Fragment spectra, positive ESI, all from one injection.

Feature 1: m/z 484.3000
56.0500 4 C3H6N+
69.0704 3 C5H9+
70.0655 32 C4H8N+
72.0810 27 C4H10N+
74.0601 6 C3H8NO+
84.0446 5 C4H6NO+
84.0810 9 C5H10N+
86.0965 65 C5H12N+
87.0997 4
88.9885 4
101.0712 5 C4H9N2O+
110.0711 64 C5H8N3+
116.0707 5 C5H10NO2+
120.0810 26 C8H10N+
129.1017 5 C6H13N2O+
136.0755 4 C8H10NO+
148.0034 5
156.0767 32 C6H10N3O2+
166.0865 4 C9H12NO2+
168.9124 4
187.1438 7 C9H19N2O2+
221.7692 5
343.1012 6
438.2962 21 C23H40N3O5+ (CH2O2 lost)
484.3034 100 C24H42N3O7+ (precursor)
Call: Best ion formula, uncertain: C24H42N3O7+. A better scan would help confirm this. RT = 3.5 min

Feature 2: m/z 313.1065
70.0654 4
86.0965 9
110.0713 3
207.0811 3
221.0963 22 C16H13O+ (C2H4O4 lost)
225.0915 10 C15H13O2+ (C3H4O3 lost)
249.0909 27 C17H13O2+ (CH2O2 + H2O lost)
253.0869 9 C16H13O3+ (C2H4O2 lost)
267.1013 58 C17H15O3+ (CH2O2 lost)
277.0862 12 C18H13O3+ (2 H2O lost)
295.0960 100 C18H15O4+ (H2O lost)
296.1003 7
313.1063 11 C18H17O5+ (precursor)
Call: C18H17O5+; most likely C18H16O5 as [M+H]+. No structure assigned. RT = 3.4 min

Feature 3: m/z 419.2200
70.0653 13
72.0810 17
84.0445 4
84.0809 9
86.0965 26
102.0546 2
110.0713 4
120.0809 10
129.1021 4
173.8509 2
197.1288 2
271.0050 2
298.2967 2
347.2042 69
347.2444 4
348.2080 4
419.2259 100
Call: Low-mass fragments fit 120.0809 C8H10N+, 110.0713 C5H8N3+, 86.0965 C5H12N+, 84.0809 C5H10N+, 84.0445 C4H6NO+, 72.0810 C4H10N+, 70.0653 C4H8N+. RT = 3.4 min

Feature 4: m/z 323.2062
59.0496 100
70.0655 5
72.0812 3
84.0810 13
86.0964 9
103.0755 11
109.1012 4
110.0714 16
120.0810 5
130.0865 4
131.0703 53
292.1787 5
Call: Low-mass fragments fit 120.0810 C8H10N+, 103.0755 C5H11O2+, 86.0964 C5H12N+, 84.0810 C5H10N+, 59.0496 C3H7O+. RT = 3.4 min

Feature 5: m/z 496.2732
55.0547 6 C4H7+
70.0655 41 C4H8N+
71.0737 5
72.0812 70 C4H10N+
84.0446 11 C4H6NO+
84.0811 9 C5H10N+
86.0964 100 C5H12N+
102.0550 7 C4H8NO2+
110.0714 36
116.0702 7 C5H10NO2+
120.0807 54 C8H10N+
120.1605 5
126.0220 87 C2H8NO3S+
129.1021 10
136.0757 7 C8H10NO+
172.1524 6
196.0275 7 C5H10NO5S+
201.1631 8 C15H21+
208.0653 7
223.1554 25
244.0937 7
318.9098 6
330.7798 6
335.2372 10 C24H31O+ (C2H11NO5S lost)
353.2470 25 C24H33O2+ (C2H9NO4S lost)
465.6550 7
478.2638 9 C26H40NO5S+ (H2O lost)
Call: C26H42NO6S+; most likely C26H41NO6S as [M+H]+. No structure assigned. Class: Steroids and steroid derivatives. RT = 3.4 min

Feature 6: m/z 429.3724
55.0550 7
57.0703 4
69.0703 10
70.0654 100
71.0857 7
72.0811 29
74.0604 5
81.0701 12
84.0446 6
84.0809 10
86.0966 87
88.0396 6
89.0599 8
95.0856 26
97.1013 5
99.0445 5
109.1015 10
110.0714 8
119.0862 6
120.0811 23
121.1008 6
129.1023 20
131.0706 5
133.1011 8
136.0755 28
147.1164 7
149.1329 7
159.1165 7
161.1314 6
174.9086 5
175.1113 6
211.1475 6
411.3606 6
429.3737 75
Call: Low-mass fragments fit 159.1165 C12H15+, 149.1329 C11H17+, 147.1164 C11H15+, 133.1011 C10H13+, 131.0706 C6H11O3+, 121.1008 C9H13+, 120.0811 C8H10N+, 119.0862 C9H11+, 109.1015 C8H13+, 99.0445 C5H7O2+, 97.1013 C7H13+, 95.0856 C7H11+, 89.0599 C4H9O2+, 88.0396 C3H6NO2+, 86.0966 C5H12N+, 84.0809 C5H10N+, 84.0446 C4H6NO+, 81.0701 C6H9+, 74.0604 C3H8NO+, 72.0811 C4H10N+, 71.0857 C5H11+, 70.0654 C4H8N+, 69.0703 C5H9+, 55.0550 C4H7+. RT = 3.4 min

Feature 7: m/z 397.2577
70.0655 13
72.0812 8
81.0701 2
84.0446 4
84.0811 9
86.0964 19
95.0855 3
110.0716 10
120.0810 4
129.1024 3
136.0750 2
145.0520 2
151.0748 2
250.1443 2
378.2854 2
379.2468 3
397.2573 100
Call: Precursor loses H2O to 379.2468. Low-mass fragments fit 129.1024 C6H13N2O+, 120.0810 C8H10N+, 95.0855 C7H11+, 86.0964 C5H12N+, 84.0811 C5H10N+, 84.0446 C4H6NO+, 81.0701 C6H9+, 72.0812 C4H10N+, 70.0655 C4H8N+. RT = 3.4 min

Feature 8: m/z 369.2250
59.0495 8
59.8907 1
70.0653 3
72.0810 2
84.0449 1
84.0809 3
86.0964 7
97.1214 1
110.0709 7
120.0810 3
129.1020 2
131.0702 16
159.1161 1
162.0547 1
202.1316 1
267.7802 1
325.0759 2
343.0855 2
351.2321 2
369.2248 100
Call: Low-mass fragments fit 159.1161 C12H15+, 120.0810 C8H10N+, 110.0709 C5H8N3+, 86.0964 C5H12N+, 84.0809 C5H10N+, 84.0449 C4H6NO+, 72.0810 C4H10N+, 70.0653 C4H8N+, 59.0495 C3H7O+. RT = 3.4 min

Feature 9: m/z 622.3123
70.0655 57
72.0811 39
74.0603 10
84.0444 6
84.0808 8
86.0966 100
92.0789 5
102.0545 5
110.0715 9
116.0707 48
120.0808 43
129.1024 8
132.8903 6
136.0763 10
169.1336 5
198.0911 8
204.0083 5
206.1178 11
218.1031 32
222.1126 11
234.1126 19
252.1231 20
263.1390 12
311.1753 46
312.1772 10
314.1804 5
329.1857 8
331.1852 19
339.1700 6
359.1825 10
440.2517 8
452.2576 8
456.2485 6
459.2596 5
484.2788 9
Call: Low-mass fragments fit 136.0763 C8H10NO+, 129.1024 C6H13N2O+, 120.0808 C8H10N+, 116.0707 C5H10NO2+, 102.0545 C4H8NO2+, 86.0966 C5H12N+, 84.0808 C5H10N+, 84.0444 C4H6NO+, 74.0603 C3H8NO+, 72.0811 C4H10N+, 70.0655 C4H8N+. RT = 3.5 min

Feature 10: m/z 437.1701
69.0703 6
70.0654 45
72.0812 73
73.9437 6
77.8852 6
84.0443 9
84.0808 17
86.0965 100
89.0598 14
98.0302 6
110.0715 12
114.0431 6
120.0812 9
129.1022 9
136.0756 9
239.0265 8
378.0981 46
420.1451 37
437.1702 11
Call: Candidate ion formulas, none certain: C24H25N2O6+ 0.60; C16H29N4O8S+ 0.29. Under C24H25N2O6+: fragments: 420.1451 C24H22NO6+, 378.0981 C21H16NO6+, 136.0756 C8H10NO+, 129.1022 C6H13N2O+, 120.0812 C8H10N+, 86.0965 C5H12N+, 84.0808 C5H10N+, 84.0443 C4H6NO+, 72.0812 C4H10N+, 70.0654 C4H8N+, 69.0703 C5H9+. Precursor loses NH3 to 420.1451, C3H9N to 378.0981. RT = 3.4 min

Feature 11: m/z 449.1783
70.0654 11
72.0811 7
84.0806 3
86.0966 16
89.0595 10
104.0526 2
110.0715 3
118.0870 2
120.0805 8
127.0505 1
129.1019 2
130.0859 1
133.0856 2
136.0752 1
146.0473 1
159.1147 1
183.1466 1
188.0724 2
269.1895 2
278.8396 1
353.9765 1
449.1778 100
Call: Low-mass fragments fit 127.0505 C5H7N2O2+, 120.0805 C8H10N+, 118.0870 C5H12NO2+, 89.0595 C4H9O2+, 86.0966 C5H12N+, 84.0806 C5H10N+, 72.0811 C4H10N+, 70.0654 C4H8N+. RT = 3.4 min

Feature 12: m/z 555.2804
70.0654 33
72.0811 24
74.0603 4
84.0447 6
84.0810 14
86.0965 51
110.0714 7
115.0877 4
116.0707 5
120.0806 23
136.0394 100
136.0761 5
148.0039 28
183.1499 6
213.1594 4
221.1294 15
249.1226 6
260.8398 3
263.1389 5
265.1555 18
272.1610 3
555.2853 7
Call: Low-mass fragments fit 136.0761 C8H10NO+, 120.0806 C8H10N+, 110.0714 C5H8N3+, 86.0965 C5H12N+, 84.0810 C5H10N+, 84.0447 C4H6NO+, 72.0811 C4H10N+, 70.0654 C4H8N+. RT = 3.4 min

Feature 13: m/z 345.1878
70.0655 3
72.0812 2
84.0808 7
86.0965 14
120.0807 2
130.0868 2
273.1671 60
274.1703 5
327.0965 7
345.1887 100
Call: Low-mass fragments fit 86.0965 C5H12N+, 84.0808 C5H10N+. RT = 3.4 min

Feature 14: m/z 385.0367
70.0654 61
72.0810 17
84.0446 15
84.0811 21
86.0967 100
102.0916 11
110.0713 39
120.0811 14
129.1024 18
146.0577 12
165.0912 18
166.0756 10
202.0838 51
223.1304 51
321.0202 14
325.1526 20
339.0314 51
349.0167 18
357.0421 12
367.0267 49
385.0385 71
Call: Candidate ion formulas, none certain: C14H14ClN4O5S+ 0.18. Precursor loses H2O to 367.0267, 2 H2O to 349.0167, CH2O2 to 339.0314, CH2O2 + H2O to 321.0202. Low-mass fragments fit 129.1024 C6H13N2O+, 120.0811 C8H10N+, 110.0713 C5H8N3+, 102.0916 C5H12NO+, 86.0967 C5H12N+, 84.0811 C5H10N+, 84.0446 C4H6NO+, 72.0810 C4H10N+, 70.0654 C4H8N+. RT = 3.4 min

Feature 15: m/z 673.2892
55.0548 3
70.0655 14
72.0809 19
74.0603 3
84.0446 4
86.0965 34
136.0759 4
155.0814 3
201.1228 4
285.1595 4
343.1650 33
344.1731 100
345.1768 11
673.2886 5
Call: Low-mass fragments fit 86.0965 C5H12N+, 72.0809 C4H10N+, 70.0655 C4H8N+. RT = 3.4 min

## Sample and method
Organism or sample type: Mus musculus
Mass spectrometer: Q Exactive
Method: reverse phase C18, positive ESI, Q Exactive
Extract: methanol-water (1:1)
Dataset: ABX 3D Mouse Plates 1-16
Tags: 3DMouse
